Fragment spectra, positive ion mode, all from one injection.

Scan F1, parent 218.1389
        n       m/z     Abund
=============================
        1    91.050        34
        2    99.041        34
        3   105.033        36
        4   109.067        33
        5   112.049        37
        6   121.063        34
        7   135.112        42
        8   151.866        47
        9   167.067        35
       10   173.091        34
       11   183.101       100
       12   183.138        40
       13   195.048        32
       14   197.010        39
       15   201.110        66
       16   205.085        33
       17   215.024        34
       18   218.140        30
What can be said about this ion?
Composition C10H20NO4+; not identified further. Much of the strong signal is not assigned to this ion. Retention time: 1.1 min.

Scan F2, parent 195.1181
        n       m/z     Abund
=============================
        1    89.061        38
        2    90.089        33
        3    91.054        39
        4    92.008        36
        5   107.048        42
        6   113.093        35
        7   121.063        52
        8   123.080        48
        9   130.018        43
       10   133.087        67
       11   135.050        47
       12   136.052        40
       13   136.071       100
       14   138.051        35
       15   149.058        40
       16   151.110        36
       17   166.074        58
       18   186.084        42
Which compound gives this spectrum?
Fragments with one fitting formula: 91.054 C7H7+. Retention time: 1.1 min.

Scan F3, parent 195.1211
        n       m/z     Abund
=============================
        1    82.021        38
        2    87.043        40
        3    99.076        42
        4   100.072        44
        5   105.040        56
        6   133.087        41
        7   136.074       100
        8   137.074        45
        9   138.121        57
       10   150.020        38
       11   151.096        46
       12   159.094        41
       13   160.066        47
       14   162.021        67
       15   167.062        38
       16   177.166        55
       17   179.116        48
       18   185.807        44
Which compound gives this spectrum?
Unknown. Retention time: 1.5 min.

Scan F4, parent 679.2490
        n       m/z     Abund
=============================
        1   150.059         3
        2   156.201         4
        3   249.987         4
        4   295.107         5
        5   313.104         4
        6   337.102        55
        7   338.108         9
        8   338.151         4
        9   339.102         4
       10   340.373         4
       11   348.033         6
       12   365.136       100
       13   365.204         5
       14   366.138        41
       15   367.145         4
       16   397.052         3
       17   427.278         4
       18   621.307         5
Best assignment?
Unknown. Retention time: 1.5 min.

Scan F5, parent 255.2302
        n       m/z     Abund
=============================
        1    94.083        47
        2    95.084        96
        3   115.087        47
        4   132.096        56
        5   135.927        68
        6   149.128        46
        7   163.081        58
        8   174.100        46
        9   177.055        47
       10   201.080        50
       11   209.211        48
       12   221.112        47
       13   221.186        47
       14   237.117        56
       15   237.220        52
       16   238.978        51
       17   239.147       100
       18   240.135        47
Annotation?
Unassigned. Retention time: 1.6 min.

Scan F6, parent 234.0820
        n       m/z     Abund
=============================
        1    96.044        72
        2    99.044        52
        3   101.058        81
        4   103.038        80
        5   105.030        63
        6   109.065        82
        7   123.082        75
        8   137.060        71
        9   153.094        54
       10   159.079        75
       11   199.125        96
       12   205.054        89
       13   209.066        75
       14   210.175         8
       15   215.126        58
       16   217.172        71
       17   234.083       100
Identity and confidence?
Not annotated. Retention time: 1.6 min.

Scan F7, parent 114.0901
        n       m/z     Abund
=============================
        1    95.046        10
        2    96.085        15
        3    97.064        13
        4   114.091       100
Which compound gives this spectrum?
Tentative composition C6H12NO+. Retention time: 2.1 min.

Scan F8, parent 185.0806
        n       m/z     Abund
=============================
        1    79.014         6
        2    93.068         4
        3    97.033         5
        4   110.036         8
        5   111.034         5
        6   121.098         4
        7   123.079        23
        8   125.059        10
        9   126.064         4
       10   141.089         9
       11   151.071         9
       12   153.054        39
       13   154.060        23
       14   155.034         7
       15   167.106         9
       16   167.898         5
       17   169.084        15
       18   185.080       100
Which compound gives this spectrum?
C9H13O4+; most likely C9H12O4 as [M+H]+. No structure assigned. Retention time: 2.3 min.

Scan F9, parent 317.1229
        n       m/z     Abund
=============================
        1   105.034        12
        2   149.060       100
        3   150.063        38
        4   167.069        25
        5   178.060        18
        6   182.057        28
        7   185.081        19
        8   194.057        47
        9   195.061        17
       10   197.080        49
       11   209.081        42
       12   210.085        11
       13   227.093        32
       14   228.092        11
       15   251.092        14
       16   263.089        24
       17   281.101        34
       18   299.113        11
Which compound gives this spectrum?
C14H21O8+; most likely C14H20O8 as [M+H]+. No structure assigned. (p = 0.88). Retention time: 2.3 min.
Fragment ions: m/z 299.113 C14H19O7+ (H2O lost) | m/z 281.101 C14H17O6+ (2 H2O lost) | m/z 263.089 C14H15O5+ (3 H2O lost) | m/z 209.081 C11H13O4+ (C3H8O4 lost) | m/z 197.080 C10H13O4+ (C4H8O4 lost) | m/z 194.057 C10H10O4+• | m/z 185.081 C9H13O4+ (C5H8O4 lost) | m/z 182.057 C9H10O4+• | m/z 167.069 C9H11O3+ (C5H10O5 lost) | m/z 149.060 C9H9O2+ (C5H12O6 lost)

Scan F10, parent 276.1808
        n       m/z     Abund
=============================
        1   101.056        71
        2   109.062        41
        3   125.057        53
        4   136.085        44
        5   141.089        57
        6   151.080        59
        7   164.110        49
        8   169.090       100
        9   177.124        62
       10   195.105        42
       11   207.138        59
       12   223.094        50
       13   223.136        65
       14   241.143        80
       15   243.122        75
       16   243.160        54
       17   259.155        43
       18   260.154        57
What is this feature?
Tentative composition C13H26NO5+. This scan alone may not settle the call. Much of the strong signal is not assigned to this ion. Retention time: 2.5 min.

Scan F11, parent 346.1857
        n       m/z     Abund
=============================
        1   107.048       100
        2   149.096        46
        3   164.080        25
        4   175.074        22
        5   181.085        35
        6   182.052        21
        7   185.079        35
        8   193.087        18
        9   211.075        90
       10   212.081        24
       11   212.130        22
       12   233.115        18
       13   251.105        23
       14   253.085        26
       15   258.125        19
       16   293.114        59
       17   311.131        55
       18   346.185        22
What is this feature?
Composition C16H28NO7+; not identified further. This scan alone may not settle the call. Much of the strong signal is not assigned to this ion. Retention time: 2.5 min.

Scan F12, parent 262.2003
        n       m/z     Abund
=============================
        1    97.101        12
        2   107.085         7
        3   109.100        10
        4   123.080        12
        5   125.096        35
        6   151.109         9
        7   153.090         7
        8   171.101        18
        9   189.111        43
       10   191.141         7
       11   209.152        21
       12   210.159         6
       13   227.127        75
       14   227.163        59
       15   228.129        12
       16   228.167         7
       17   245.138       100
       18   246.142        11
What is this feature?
Tentative composition C13H28NO4+. Much of the strong signal is not assigned to this ion. Retention time: 3.0 min.

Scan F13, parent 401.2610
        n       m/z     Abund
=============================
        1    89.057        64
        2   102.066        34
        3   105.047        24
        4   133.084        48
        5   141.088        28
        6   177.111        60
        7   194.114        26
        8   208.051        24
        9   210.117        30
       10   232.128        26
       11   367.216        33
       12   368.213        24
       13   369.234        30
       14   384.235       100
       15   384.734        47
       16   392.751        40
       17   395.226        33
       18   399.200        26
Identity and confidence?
Mass differences fit CH4O to 369.234. Retention time: 3.3 min.

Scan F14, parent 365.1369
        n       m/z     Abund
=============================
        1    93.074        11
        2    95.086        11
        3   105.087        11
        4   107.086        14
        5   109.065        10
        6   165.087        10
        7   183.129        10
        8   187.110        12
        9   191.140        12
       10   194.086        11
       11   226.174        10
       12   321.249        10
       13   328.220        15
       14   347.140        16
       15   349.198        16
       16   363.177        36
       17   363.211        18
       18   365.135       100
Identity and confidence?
Tentative composition C20H22NaO5+. This scan alone may not settle the call. Retention time: 3.6 min.

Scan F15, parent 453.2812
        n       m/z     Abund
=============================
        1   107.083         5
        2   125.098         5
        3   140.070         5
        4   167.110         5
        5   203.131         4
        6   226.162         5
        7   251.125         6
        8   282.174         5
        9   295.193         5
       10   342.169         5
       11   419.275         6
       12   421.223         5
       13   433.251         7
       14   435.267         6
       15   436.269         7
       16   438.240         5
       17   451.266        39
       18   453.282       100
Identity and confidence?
Mass differences fit H2O to 435.267. Fragments with one fitting formula: 140.070 C7H10NO2+. Retention time: 3.7 min.

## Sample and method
Sample origin: Homo sapiens
Mass spectrometer: maXis
Preparation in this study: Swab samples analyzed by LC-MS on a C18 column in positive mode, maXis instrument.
Method: C18 column, positive mode, maXis
Material: skin swab, eye
Project: Surferbiome London
Keywords: surferbiome, american gut
